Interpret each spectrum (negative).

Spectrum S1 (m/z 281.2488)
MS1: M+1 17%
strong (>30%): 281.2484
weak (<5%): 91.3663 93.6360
Composition C18H33O2-; not identified further. This scan alone may not settle the call. Observed at 9.6 min. CE 77.

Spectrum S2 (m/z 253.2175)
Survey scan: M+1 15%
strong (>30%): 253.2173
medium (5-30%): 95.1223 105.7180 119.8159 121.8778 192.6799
Composition C16H29O2-; not identified further. This scan alone may not settle the call. Observed at 9.6 min. CE 77.

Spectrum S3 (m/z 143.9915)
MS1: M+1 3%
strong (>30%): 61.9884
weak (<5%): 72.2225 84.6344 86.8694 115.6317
Likely salt cluster ion: C2H3NO5Na-. This scan alone may not settle the call. Confidence 0.95. Observed at 9.6 min. CE 77.

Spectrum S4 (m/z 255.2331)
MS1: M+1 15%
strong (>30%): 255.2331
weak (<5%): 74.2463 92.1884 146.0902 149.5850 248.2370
Composition C16H31O2-; not identified further. This scan alone may not settle the call. Observed at 9.7 min. CE 77.

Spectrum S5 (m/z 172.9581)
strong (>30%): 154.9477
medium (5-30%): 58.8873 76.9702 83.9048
Reads as inorganic or metal-containing ion. Confidence 0.65. Observed at 9.7 min. CE 77.

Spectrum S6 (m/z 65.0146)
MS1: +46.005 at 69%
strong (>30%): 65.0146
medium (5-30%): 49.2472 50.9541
Composition C3HN2-; not identified further. This scan alone may not settle the call. Observed at 9.7 min. CE 77.

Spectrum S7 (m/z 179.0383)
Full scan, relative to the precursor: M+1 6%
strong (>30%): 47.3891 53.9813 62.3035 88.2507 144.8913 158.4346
Ion formula probably C6H11O4S-. This scan alone may not settle the call. Some main peaks are unassigned, so the spectrum may be mixed. Observed at 9.7 min. CE 77.

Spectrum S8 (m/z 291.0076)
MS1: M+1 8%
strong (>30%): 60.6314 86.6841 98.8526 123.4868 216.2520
Ion formula probably C7H14Cl2N2O4P-. This scan alone may not settle the call. Some main peaks are unassigned, so the spectrum may be mixed. Observed at 9.7 min. CE 77.

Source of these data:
Source: Escherichia coli
MS platform: Thermo Orbitrap Exploris 240
Time: 0 h
Dose: 4x MIC
Strain: clinical isolate
Material: bacterial cell pellet
Study: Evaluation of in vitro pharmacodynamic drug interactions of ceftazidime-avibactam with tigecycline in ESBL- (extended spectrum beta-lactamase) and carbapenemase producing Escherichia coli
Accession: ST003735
